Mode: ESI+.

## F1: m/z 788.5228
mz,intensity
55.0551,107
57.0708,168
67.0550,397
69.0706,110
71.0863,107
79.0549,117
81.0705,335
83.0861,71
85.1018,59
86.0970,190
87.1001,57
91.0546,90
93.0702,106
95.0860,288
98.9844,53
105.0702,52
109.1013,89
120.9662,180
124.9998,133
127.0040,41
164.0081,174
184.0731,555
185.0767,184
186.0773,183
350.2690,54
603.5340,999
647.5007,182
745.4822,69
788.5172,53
Ion formula probably C43H76NNaO8P+. Another ion of the same compound would help confirm this. Confidence 0.77. The spectrum may be mixed. Eluted at 7.5 min. CE 40.
Fragment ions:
- m/z 55.0551 C4H7+
- m/z 57.0708 C4H9+
- m/z 67.0550 C5H7+
- m/z 69.0706 C5H9+
- m/z 71.0863 C5H11+
- m/z 79.0549 C6H7+
- m/z 81.0705 C6H9+
- m/z 83.0861 C6H11+
- m/z 85.1018 C6H13+
- m/z 86.0970 C5H12N+
- m/z 91.0546 C7H7+
- m/z 93.0702 C7H9+
- m/z 95.0860 C7H11+
- m/z 105.0702 C8H9+
- m/z 109.1013 C8H13+
- m/z 164.0081 C2H8NNaO4P+
- m/z 745.4822 C41H71NaO8P+
- m/z 788.5172 precursor

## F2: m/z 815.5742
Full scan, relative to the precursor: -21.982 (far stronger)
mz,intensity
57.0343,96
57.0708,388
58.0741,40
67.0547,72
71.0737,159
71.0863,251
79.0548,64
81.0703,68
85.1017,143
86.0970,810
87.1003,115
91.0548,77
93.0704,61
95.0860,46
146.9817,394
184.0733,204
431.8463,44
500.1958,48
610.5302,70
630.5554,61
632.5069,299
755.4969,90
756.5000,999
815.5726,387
Tentatively the lipid PC O-38:6 (C46H82NO7P, [M+Na]+). The selected precursor is its M+1 isotope peak. Confidence 0.67. Eluted at 7.5 min. CE 40.

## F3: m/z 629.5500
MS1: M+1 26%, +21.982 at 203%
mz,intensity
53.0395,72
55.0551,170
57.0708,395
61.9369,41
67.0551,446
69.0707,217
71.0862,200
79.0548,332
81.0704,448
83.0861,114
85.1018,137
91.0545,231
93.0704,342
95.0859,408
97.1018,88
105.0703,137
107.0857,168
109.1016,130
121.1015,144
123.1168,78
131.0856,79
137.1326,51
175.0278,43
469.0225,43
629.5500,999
Ion formula probably C41H73O4+. Confidence 0.74. Eluted at 7.4 min. CE 40.
Fragment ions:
- m/z 53.0395 C4H5+
- m/z 55.0551 C4H7+
- m/z 57.0708 C4H9+
- m/z 67.0551 C5H7+
- m/z 69.0707 C5H9+
- m/z 71.0862 C5H11+
- m/z 79.0548 C6H7+
- m/z 81.0704 C6H9+
- m/z 83.0861 C6H11+
- m/z 85.1018 C6H13+
- m/z 91.0545 C7H7+
- m/z 93.0704 C7H9+
- m/z 95.0859 C7H11+
- m/z 97.1018 C7H13+
- m/z 105.0703 C8H9+
- m/z 107.0857 C8H11+
- m/z 109.1016 C8H13+
- m/z 121.1015 C9H13+
- m/z 123.1168 C9H15+
- m/z 131.0856 C10H11+
- m/z 137.1326 C10H17+
- m/z 629.5500 precursor

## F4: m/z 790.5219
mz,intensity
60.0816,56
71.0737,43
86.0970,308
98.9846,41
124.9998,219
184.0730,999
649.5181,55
Ion formula probably C41H77NO11P+. Confidence 0.80. The spectrum may be mixed. Eluted at 7.4 min. CE 40.
Fragment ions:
- m/z 60.0816 C3H10N+
- m/z 86.0970 C5H12N+
- m/z 98.9846 H4O4P+
- m/z 124.9998 C2H6O4P+
- m/z 184.0730 C5H15NO4P+
- m/z 649.5181 C36H74O7P+

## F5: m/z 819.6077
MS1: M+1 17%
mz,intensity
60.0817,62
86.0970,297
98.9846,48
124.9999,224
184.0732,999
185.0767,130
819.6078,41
Likely the lipid PC O-40:7 (C48H84NO7P, [M+H]+). The selected precursor is its M+1 isotope peak. Confidence 0.83. Eluted at 7.5 min. CE 40.

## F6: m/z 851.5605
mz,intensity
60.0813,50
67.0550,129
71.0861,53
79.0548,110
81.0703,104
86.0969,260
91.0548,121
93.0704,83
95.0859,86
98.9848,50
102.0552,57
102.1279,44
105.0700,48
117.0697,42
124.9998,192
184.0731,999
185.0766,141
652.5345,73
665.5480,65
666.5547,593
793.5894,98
Likely the lipid PS 41:6 (C47H80NO10P, [M+H]+). The selected precursor is its M+1 isotope peak. Confidence 0.90. The spectrum may be mixed. Eluted at 7.6 min. CE 40.

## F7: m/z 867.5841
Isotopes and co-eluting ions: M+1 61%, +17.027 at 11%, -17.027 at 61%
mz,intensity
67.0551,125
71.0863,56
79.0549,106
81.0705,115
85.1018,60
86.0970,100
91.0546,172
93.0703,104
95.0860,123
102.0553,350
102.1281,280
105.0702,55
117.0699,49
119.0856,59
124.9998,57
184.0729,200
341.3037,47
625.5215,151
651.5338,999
Fragments with one fitting formula: 119.0856 C9H11+, 105.0702 C8H9+, 102.1281 C6H16N+, 102.0553 C4H8NO2+, 95.0860 C7H11+, 93.0703 C7H9+, 91.0546 C7H7+, 86.0970 C5H12N+, 85.1018 C6H13+, 81.0705 C6H9+, 79.0549 C6H7+, 71.0863 C5H11+, 67.0551 C5H7+. Often a marker: 91.0546 (benzyl or tropylium); isomers are possible. Formula: undetermined. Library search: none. Eluted at 7.4 min. CE 40.

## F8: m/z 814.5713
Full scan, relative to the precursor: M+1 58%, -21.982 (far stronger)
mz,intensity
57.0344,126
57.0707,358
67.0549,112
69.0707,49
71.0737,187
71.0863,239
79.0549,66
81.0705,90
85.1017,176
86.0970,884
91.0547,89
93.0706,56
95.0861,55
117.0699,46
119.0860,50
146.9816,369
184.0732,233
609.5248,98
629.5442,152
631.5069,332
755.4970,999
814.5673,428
Likely the lipid PC O-38:6 (C46H82NO7P, [M+Na]+). Confidence 0.72. Eluted at 7.4 min. CE 40.
Fragment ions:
- m/z 57.0344 C3H5O+
- m/z 57.0707 C4H9+
- m/z 67.0549 C5H7+
- m/z 69.0707 C5H9+
- m/z 71.0863 C5H11+
- m/z 79.0549 C6H7+
- m/z 81.0705 C6H9+
- m/z 85.1017 C6H13+
- m/z 86.0970 C5H12N+
- m/z 91.0547 C7H7+
- m/z 93.0706 C7H9+
- m/z 95.0861 C7H11+
- m/z 117.0699 C9H9+
- m/z 119.0860 C9H11+
- m/z 146.9816 C2H5NaO4P+
- m/z 755.4970 C43H73NaO7P+
- m/z 814.5673 precursor

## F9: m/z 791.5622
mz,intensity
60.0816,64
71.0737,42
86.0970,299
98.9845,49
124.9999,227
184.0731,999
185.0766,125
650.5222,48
Fragments with one fitting formula: 86.0970 C5H12N+, 60.0816 C3H10N+. Formula: undetermined. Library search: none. The spectrum may be mixed. Eluted at 7.5 min. CE 40.

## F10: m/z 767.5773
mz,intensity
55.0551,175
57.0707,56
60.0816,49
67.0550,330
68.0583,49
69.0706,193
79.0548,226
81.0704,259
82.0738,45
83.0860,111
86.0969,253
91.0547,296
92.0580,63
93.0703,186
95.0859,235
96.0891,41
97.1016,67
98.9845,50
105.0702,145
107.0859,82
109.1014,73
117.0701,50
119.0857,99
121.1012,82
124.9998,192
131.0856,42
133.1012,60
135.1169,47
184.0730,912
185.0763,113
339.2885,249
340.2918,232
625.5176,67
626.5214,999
Ion formula probably C44H81NO7P+. The selected precursor is its M+1 isotope peak. Confidence 0.88. The spectrum may be mixed. Eluted at 7.6 min. CE 40.

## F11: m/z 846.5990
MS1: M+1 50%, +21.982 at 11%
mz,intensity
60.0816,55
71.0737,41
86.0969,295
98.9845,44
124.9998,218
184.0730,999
Ion formula probably C49H85NO8P+. Class: Glycerophospholipids. Confidence 0.82. Eluted at 7.6 min. CE 40.
Fragment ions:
- m/z 60.0816 C3H10N+
- m/z 86.0969 C5H12N+
- m/z 98.9845 H4O4P+
- m/z 124.9998 C2H6O4P+
- m/z 184.0730 C5H15NO4P+

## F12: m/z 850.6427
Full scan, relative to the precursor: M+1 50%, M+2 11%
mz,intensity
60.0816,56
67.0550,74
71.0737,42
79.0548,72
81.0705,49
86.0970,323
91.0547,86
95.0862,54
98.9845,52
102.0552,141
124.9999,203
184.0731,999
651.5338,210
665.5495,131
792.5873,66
Fragments with one fitting formula: 102.0552 C4H8NO2+, 95.0862 C7H11+, 91.0547 C7H7+, 86.0970 C5H12N+, 79.0548 C6H7+, 67.0550 C5H7+, 60.0816 C3H10N+. Formula: undetermined. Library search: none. Eluted at 7.5 min. CE 40.

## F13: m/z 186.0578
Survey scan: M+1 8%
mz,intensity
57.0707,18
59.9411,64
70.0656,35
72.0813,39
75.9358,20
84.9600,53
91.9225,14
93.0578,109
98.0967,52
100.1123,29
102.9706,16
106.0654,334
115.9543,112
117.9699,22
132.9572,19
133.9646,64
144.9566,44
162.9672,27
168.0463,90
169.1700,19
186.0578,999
Ion formula probably C8H12NO2S+. The call may need more than this one scan. Confidence 0.57. Eluted at 7.4 min. CE 40.
Fragment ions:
- m/z 57.0707 C4H9+
- m/z 70.0656 C4H8N+
- m/z 72.0813 C4H10N+
- m/z 93.0578 C6H7N+•
- m/z 98.0967 C6H12N+
- m/z 106.0654 C7H8N+
- m/z 186.0578 precursor

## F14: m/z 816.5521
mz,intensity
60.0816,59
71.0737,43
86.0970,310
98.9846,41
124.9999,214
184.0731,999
Fragments with one fitting formula: 86.0970 C5H12N+, 60.0816 C3H10N+. Formula: undetermined. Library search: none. The spectrum may be mixed. Eluted at 7.5 min. CE 40.

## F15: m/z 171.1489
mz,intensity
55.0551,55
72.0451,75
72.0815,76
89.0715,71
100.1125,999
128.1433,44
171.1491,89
Ion C9H19N2O+, likely [M+H]+ of C9H18N2O; structure open. Confidence 0.87. The spectrum may be mixed. Eluted at 7.6 min. CE 40.
Candidates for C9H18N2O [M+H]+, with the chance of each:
- 0.21 2-amino-N-cyclohexylpropanamide, CC(N)C(=O)NC1CCCCC1
- 0.79 other
Fragment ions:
- m/z 55.0551 C4H7+
- m/z 72.0451 C3H6NO+
- m/z 72.0815 C4H10N+
- m/z 89.0715 C3H9N2O+
- m/z 100.1125 C6H14N+
- m/z 128.1433 C8H18N+
- m/z 171.1491 precursor

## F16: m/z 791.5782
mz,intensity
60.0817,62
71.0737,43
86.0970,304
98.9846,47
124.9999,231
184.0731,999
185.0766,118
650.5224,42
Likely the lipid PC O-38:7 (C46H80NO7P, [M+H]+). The selected precursor is its M+1 isotope peak. Confidence 0.87. Eluted at 7.5 min. CE 40.

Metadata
Organism or sample type: Mus musculus
Acquired on: Thermo Q Exactive Plus Orbitrap
Method: positive ion mode, reversed phase C18
Genotype: Fgf21 floxed control (wild type)
Treatment: sham surgery (control)
Time: 2 weeks post-surgery
Material: heart
Project: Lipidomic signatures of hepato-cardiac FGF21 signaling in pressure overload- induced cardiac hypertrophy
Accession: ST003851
